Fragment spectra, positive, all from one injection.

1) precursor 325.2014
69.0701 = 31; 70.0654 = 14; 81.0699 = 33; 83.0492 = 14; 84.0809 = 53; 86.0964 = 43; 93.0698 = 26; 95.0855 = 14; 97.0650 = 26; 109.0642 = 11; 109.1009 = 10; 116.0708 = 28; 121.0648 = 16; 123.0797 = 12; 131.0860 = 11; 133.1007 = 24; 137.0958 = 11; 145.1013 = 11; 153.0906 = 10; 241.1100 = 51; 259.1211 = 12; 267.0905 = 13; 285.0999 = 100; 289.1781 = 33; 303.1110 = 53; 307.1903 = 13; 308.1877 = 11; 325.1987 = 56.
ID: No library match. Formula: undetermined. Precursor loses H2O to 307.1903. Small ions: 145.1013 C11H13+, 133.1007 C10H13+, 131.0860 C10H11+, 116.0708 C5H10NO2+, 109.1009 C8H13+, 97.0650 C6H9O+, 95.0855 C7H11+, 93.0698 C7H9+, 86.0964 C5H12N+, 84.0809 C5H10N+, 83.0492 C5H7O+, 81.0699 C6H9+, 70.0654 C4H8N+, 69.0701 C5H9+. Commonly read as 86.0964 (leucine or isoleucine immonium), 84.0809 (lysine or pipecolate immonium), though other structures fit. It comes off at 2.8 min.

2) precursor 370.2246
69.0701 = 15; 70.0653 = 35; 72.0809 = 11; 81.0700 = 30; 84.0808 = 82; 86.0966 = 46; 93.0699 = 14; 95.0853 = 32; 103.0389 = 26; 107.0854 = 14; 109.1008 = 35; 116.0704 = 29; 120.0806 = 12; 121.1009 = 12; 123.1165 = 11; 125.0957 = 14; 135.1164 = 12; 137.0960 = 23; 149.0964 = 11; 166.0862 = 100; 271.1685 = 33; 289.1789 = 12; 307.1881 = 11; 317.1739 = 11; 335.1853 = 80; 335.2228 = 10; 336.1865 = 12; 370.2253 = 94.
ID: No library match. Formula: undetermined. Small ions: 149.0964 C10H13O+, 135.1164 C10H15+, 123.1165 C9H15+, 121.1009 C9H13+, 120.0806 C8H10N+, 116.0704 C5H10NO2+, 109.1008 C8H13+, 107.0854 C8H11+, 103.0389 C4H7O3+, 95.0853 C7H11+, 93.0699 C7H9+, 86.0966 C5H12N+, 84.0808 C5H10N+, 81.0700 C6H9+, 72.0809 C4H10N+, 70.0653 C4H8N+, 69.0701 C5H9+. Commonly read as 86.0966 (leucine or isoleucine immonium), 84.0808 (lysine or pipecolate immonium), 70.0653 (proline immonium), though other structures fit. It comes off at 2.8 min.

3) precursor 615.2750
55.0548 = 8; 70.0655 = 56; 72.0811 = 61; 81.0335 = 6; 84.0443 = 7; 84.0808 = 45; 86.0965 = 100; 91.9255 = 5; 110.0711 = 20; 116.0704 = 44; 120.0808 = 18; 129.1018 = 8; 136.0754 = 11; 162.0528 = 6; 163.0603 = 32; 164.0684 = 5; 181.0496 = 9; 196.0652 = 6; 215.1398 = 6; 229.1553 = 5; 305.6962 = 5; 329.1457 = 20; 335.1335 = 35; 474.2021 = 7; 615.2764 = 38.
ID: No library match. Formula: undetermined. Small ions: 120.0808 C8H10N+, 116.0704 C5H10NO2+, 86.0965 C5H12N+, 84.0808 C5H10N+, 84.0443 C4H6NO+, 72.0811 C4H10N+, 70.0655 C4H8N+, 55.0548 C4H7+. Commonly read as 120.0808 (phenylalanine immonium), 86.0965 (leucine or isoleucine immonium), 84.0808 (lysine or pipecolate immonium), though other structures fit. It comes off at 2.8 min.

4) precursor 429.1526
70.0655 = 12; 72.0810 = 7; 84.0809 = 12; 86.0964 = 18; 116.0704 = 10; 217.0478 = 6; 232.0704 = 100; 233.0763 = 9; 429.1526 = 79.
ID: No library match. Formula: undetermined. Small ions: 116.0704 C5H10NO2+, 86.0964 C5H12N+, 84.0809 C5H10N+, 72.0810 C4H10N+, 70.0655 C4H8N+. Commonly read as 86.0964 (leucine or isoleucine immonium), though other structures fit. It comes off at 2.8 min.

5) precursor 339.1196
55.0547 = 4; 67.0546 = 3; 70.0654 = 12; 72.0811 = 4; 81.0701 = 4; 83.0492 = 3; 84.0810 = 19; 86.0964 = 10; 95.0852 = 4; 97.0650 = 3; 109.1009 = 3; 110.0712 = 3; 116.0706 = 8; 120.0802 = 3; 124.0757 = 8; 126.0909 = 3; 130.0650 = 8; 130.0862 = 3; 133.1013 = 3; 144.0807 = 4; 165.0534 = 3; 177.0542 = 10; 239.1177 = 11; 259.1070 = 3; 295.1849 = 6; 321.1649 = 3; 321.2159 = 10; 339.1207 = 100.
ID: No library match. Formula: undetermined. Small ions: 144.0807 C10H10N+, 133.1013 C10H13+, 130.0650 C9H8N+, 120.0802 C8H10N+, 116.0706 C5H10NO2+, 109.1009 C8H13+, 97.0650 C6H9O+, 95.0852 C7H11+, 86.0964 C5H12N+, 84.0810 C5H10N+, 83.0492 C5H7O+, 81.0701 C6H9+, 72.0811 C4H10N+, 70.0654 C4H8N+, 67.0546 C5H7+, 55.0547 C4H7+. Commonly read as 130.0650 (indole methylene), 120.0802 (phenylalanine immonium), 86.0964 (leucine or isoleucine immonium), though other structures fit. It comes off at 2.8 min.

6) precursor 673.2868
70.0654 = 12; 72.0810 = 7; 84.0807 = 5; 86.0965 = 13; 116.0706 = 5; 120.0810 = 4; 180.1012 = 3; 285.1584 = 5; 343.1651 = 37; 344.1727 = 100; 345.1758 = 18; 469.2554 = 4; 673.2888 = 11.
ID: Best ion formula, uncertain: C34H42N4NaO9+. A better scan would help confirm this. (p = 0.68). It comes off at 2.8 min.
Peak formulas, by exact mass: 673.2888 = C34H42N4NaO9+ precursor; 344.1727 = C20H23N3NaO+; 116.0706 = C5H10NO2+; 86.0965 = C5H12N+; 84.0807 = C5H10N+; 72.0810 = C4H10N+; 70.0654 = C4H8N+

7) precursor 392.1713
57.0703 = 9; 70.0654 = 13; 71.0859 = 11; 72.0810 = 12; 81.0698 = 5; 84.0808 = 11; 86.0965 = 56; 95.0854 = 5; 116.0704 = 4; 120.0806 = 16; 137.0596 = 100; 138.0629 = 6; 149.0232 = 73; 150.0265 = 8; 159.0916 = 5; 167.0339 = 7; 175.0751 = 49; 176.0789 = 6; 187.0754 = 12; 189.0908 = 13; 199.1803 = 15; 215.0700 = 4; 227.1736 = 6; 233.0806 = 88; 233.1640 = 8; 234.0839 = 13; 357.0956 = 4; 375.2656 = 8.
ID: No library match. Formula: undetermined. Precursor loses C8H13NO5 to 189.0908. Small ions: 159.0916 C10H11N2+, 120.0806 C8H10N+, 95.0854 C7H11+, 86.0965 C5H12N+, 84.0808 C5H10N+, 72.0810 C4H10N+, 71.0859 C5H11+, 70.0654 C4H8N+, 57.0703 C4H9+. Commonly read as 120.0806 (phenylalanine immonium), 86.0965 (leucine or isoleucine immonium), though other structures fit. It comes off at 2.8 min.

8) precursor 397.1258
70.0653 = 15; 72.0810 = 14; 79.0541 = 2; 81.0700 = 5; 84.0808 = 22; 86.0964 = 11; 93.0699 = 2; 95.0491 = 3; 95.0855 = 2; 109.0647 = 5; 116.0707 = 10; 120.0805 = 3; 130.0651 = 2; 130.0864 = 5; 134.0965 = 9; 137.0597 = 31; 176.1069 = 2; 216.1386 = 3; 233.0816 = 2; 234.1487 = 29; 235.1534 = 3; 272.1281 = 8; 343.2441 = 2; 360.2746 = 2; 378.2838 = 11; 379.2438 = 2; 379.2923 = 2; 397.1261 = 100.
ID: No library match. Formula: undetermined. Small ions: 134.0965 C9H12N+, 130.0864 C6H12NO2+, 130.0651 C9H8N+, 120.0805 C8H10N+, 116.0707 C5H10NO2+, 95.0855 C7H11+, 93.0699 C7H9+, 86.0964 C5H12N+, 84.0808 C5H10N+, 81.0700 C6H9+, 79.0541 C6H7+, 72.0810 C4H10N+, 70.0653 C4H8N+. Commonly read as 86.0964 (leucine or isoleucine immonium), 84.0808 (lysine or pipecolate immonium), 70.0653 (proline immonium), though other structures fit. It comes off at 2.8 min.

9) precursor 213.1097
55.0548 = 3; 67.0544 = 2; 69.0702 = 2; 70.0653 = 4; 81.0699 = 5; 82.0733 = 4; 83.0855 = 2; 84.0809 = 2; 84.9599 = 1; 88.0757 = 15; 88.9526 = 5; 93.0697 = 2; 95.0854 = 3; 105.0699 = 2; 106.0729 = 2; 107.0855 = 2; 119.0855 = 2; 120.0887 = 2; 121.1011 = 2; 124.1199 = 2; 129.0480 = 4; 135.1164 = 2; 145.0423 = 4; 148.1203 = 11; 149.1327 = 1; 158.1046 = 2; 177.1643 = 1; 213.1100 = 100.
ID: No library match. Formula: undetermined. Small ions: 88.0757 C4H10NO+, 84.0809 C5H10N+, 83.0855 C6H11+, 70.0653 C4H8N+, 69.0702 C5H9+, 55.0548 C4H7+. Commonly read as 70.0653 (proline immonium), though other structures fit. It comes off at 2.8 min.

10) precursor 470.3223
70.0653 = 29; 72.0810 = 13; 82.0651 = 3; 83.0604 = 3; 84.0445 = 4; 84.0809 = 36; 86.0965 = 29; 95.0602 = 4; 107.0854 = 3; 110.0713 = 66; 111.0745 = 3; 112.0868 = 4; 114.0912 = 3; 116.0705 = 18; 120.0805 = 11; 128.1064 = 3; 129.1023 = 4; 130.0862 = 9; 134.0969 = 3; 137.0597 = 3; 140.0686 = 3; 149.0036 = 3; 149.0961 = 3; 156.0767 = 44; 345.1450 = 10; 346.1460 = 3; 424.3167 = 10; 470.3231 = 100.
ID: Best ion formula, uncertain: C27H45NNaO4+. Another ion of the same compound would help confirm this. (p = 0.56). It comes off at 2.8 min.
Peak formulas, by exact mass: 470.3231 = C27H45NNaO4+ precursor; 424.3167 = C26H43NNaO2+ (loss of CH2O2); 149.0961 = C10H13O+; 140.0686 = C5H11NNaO2+; 137.0597 = C8H9O2+; 134.0969 = C9H12N+; 130.0862 = C6H12NO2+; 128.1064 = C7H14NO+; 120.0805 = C8H10N+; 116.0705 = C5H10NO2+; 114.0912 = C6H12NO+; 107.0854 = C8H11+; 86.0965 = C5H12N+; 84.0809 = C5H10N+; 84.0445 = C4H6NO+; 82.0651 = C5H8N+; 72.0810 = C4H10N+; 70.0653 = C4H8N+

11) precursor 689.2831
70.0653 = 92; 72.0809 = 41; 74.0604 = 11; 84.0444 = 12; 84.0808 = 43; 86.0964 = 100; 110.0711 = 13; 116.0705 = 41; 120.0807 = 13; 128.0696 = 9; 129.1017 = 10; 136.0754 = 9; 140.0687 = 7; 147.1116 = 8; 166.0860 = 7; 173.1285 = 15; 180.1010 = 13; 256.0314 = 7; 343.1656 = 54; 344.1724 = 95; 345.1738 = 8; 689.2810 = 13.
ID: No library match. Formula: undetermined. Small ions: 120.0807 C8H10N+, 116.0705 C5H10NO2+, 86.0964 C5H12N+, 84.0808 C5H10N+, 84.0444 C4H6NO+, 74.0604 C3H8NO+, 72.0809 C4H10N+, 70.0653 C4H8N+. Commonly read as 86.0964 (leucine or isoleucine immonium), 84.0808 (lysine or pipecolate immonium), 70.0653 (proline immonium), though other structures fit. It comes off at 2.8 min.

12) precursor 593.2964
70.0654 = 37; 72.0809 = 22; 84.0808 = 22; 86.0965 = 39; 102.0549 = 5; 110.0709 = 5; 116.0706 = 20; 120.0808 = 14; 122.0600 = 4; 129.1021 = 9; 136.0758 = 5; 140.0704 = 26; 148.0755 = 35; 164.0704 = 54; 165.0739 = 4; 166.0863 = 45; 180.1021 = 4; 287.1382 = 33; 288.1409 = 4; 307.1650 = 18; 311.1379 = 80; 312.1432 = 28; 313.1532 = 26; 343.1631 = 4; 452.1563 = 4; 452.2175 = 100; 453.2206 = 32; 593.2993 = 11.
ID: Ion C32H41N4O7+, likely [M+H]+ of C32H40N4O7; structure open. Likely class: Tetrapyrroles and derivatives. (p = 0.84). It comes off at 2.8 min.
Peak formulas, by exact mass: 593.2993 = C32H41N4O7+ precursor; 452.2175 = C25H30N3O5+; 313.1532 = C18H21N2O3+; 311.1379 = C18H19N2O3+; 307.1650 = C16H23N2O4+; 287.1382 = C16H19N2O3+; 180.1021 = C10H14NO2+; 166.0863 = C9H12NO2+; 164.0704 = C9H10NO2+; 148.0755 = C9H10NO+; 140.0704 = C7H10NO2+; 136.0758 = C8H10NO+; 129.1021 = C6H13N2O+; 122.0600 = C7H8NO+; 120.0808 = C8H10N+; 116.0706 = C5H10NO2+; 110.0709 = C5H8N3+; 102.0549 = C4H8NO2+; 86.0965 = C5H12N+; 84.0808 = C5H10N+; 72.0809 = C4H10N+; 70.0654 = C4H8N+

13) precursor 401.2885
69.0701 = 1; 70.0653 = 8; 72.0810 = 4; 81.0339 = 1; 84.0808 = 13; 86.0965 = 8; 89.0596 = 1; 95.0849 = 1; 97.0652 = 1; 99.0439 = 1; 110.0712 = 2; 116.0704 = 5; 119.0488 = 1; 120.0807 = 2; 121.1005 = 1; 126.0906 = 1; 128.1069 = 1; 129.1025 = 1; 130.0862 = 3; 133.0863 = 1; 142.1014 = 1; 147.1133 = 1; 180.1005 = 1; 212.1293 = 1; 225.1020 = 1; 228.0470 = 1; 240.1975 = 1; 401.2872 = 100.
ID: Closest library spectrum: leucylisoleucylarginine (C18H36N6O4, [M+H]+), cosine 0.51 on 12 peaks; too weak to name it. Formula: undetermined. Small ions: 133.0863 C6H13O3+, 129.1025 C6H13N2O+, 121.1005 C9H13+, 120.0807 C8H10N+, 116.0704 C5H10NO2+, 97.0652 C6H9O+, 95.0849 C7H11+, 89.0596 C4H9O2+, 86.0965 C5H12N+, 84.0808 C5H10N+, 81.0339 C5H5O+, 72.0810 C4H10N+, 70.0653 C4H8N+, 69.0701 C5H9+. Commonly read as 86.0965 (leucine or isoleucine immonium), 84.0808 (lysine or pipecolate immonium), 70.0653 (proline immonium), though other structures fit. It comes off at 2.8 min.

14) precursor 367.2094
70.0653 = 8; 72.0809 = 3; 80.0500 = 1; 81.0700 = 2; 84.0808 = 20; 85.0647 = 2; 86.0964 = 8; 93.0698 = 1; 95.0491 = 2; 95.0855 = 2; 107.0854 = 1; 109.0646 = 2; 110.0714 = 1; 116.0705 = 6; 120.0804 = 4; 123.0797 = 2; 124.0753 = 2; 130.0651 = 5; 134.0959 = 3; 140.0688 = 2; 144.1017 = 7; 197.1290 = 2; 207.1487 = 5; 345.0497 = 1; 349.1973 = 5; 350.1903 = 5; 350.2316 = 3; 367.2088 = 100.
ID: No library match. Formula: undetermined. Small ions: 134.0959 C9H12N+, 130.0651 C9H8N+, 120.0804 C8H10N+, 116.0705 C5H10NO2+, 107.0854 C8H11+, 95.0855 C7H11+, 93.0698 C7H9+, 86.0964 C5H12N+, 84.0808 C5H10N+, 81.0700 C6H9+, 80.0500 C5H6N+, 72.0809 C4H10N+, 70.0653 C4H8N+. Commonly read as 130.0651 (indole methylene), 120.0804 (phenylalanine immonium), 86.0964 (leucine or isoleucine immonium), though other structures fit. It comes off at 2.8 min.

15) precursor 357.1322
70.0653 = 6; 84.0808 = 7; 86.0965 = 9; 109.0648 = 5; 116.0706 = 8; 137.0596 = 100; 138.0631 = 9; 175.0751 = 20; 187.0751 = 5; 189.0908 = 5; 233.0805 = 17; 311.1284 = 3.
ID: Tentatively Conidendrin, COc1cc(C2c3cc(O)c(OC)cc3CC3C(=O)OCC32)ccc1O (C20H20O6, [M+H]+). (p = 0.64). It comes off at 2.8 min.
Candidates, with the chance of each: 0.64 Conidendrin, COc1cc(C2c3cc(O)c(OC)cc3CC3C(=O)OCC32)ccc1O as [M+H]+; 0.07 Nortrachelogenin, COc1cc(CC2COC(=O)C2(O)Cc2ccc(O)c(OC)c2)ccc1O as [M+H-H2O]+; 0.29 none of these
Peak formulas, by exact mass: 233.0805 = C13H13O4+; 189.0908 = C12H13O2+; 187.0751 = C12H11O2+; 175.0751 = C11H11O2+; 137.0596 = C8H9O2+; 109.0648 = C7H9O+

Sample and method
Source: Mus musculus
Acquired on: Q Exactive
Sample metadata: strain: C57BL/6N; method: C18 UHPLC, Q Exactive, positive mode; material: feces
Dataset: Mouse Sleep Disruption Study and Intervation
